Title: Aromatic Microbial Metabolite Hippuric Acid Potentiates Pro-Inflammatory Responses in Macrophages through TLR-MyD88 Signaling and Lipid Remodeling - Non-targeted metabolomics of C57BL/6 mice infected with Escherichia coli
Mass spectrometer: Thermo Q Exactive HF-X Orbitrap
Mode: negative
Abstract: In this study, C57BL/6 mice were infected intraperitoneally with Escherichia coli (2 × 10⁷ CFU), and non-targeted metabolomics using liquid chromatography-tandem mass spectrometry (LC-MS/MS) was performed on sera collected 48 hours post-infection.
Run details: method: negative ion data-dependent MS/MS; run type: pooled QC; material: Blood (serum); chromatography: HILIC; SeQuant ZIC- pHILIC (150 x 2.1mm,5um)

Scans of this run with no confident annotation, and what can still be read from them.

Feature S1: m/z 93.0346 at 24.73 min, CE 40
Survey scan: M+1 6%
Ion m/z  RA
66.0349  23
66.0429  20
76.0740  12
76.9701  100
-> Ion formula probably C6H5O-. Some main peaks are unassigned, so the spectrum may be mixed.

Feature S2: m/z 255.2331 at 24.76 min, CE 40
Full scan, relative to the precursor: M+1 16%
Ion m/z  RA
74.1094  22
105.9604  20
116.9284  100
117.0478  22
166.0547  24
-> Ion formula probably C16H31O2-. Some main peaks are unassigned, so the spectrum may be mixed.

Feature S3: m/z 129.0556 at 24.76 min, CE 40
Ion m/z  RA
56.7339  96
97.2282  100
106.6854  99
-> Ion formula probably C6H9O3-. A better scan would help confirm this. The spectrum may be mixed.
